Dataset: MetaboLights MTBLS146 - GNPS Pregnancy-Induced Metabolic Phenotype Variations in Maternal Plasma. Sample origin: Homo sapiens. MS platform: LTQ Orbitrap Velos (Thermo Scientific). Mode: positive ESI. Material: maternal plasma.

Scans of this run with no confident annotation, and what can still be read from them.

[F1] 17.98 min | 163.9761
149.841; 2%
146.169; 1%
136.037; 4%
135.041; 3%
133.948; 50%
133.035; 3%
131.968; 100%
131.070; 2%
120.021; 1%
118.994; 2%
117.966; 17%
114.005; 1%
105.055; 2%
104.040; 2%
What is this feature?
Likely inorganic or metal-containing ion. This scan alone may not settle the call. Confidence 0.60.

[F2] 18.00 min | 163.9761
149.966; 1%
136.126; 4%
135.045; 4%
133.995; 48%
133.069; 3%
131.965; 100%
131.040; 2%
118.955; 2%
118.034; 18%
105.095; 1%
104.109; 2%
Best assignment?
Probably not a sample metabolite as such: iron adduct ion, FeC3H8O4+. This scan alone may not settle the call. Confidence 0.84.

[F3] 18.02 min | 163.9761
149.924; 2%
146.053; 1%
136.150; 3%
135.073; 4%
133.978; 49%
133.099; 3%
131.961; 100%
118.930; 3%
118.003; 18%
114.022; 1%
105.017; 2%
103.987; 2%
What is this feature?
Likely inorganic or metal-containing ion. This scan alone may not settle the call. Confidence 0.69.

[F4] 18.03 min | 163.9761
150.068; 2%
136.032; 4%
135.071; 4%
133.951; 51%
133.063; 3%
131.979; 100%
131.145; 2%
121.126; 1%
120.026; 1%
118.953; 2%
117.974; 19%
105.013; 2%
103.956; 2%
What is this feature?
Probably not a sample metabolite as such: nickel adduct ion, NiC7H6O+. Confidence 0.71.

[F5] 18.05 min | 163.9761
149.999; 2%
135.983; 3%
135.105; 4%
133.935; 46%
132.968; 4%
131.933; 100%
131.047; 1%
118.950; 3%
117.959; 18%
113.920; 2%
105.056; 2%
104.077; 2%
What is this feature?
Likely inorganic or metal-containing ion. This scan alone may not settle the call. Confidence 0.70.

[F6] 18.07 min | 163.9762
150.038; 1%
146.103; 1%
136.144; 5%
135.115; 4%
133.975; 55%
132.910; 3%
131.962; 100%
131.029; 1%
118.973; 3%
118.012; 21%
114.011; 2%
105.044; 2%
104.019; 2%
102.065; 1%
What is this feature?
Likely inorganic or metal-containing ion. This scan alone may not settle the call. Confidence 0.71.

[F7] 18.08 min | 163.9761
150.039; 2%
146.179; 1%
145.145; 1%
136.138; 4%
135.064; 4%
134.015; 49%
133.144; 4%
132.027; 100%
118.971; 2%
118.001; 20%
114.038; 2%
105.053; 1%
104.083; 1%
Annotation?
Likely inorganic or metal-containing ion. This scan alone may not settle the call. Confidence 0.73.

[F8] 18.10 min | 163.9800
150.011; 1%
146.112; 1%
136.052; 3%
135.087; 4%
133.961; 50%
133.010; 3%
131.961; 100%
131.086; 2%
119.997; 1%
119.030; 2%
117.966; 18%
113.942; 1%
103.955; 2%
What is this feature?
Likely inorganic or metal-containing ion. This scan alone may not settle the call. Confidence 0.78.

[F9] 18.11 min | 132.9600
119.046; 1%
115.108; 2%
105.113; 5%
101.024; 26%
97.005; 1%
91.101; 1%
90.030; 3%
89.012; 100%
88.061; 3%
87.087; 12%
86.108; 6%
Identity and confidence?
Likely inorganic or metal-containing ion. This scan alone may not settle the call. Confidence 0.78.

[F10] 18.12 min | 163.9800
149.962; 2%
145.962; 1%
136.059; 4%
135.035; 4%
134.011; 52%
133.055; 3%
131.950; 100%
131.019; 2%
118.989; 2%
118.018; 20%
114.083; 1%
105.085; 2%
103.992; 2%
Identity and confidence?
Probably not a sample metabolite as such: iron adduct ion, FeC6H6NO+. This scan alone may not settle the call. Confidence 0.89.

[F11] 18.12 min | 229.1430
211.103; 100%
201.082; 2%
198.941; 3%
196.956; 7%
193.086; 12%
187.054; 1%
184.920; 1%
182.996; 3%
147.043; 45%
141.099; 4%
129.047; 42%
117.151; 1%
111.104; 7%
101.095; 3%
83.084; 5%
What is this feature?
Tentative composition C12H21O4+. This scan alone may not settle the call. Much of the strong signal is not assigned to this ion.

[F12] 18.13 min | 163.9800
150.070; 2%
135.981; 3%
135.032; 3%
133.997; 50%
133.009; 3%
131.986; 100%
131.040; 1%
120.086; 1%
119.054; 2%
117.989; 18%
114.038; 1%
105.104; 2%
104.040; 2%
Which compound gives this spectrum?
Probably not a sample metabolite as such: chromium adduct ion, CrC5H6NO2+. This scan alone may not settle the call. Confidence 0.69.

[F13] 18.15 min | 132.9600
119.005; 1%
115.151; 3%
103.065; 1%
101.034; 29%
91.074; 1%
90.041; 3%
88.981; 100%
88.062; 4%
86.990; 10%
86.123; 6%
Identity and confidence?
Likely inorganic or metal-containing ion. This scan alone may not settle the call. Confidence 0.78.

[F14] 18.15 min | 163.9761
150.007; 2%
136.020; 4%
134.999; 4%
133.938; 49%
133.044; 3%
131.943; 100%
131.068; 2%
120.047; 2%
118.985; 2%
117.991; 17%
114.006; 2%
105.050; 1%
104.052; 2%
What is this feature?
Likely inorganic or metal-containing ion. This scan alone may not settle the call. Confidence 0.70.

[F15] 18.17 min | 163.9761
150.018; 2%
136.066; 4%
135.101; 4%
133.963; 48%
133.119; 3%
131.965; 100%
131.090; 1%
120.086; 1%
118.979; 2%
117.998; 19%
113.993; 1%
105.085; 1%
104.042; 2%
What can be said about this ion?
Likely inorganic or metal-containing ion. This scan alone may not settle the call. Confidence 0.70.
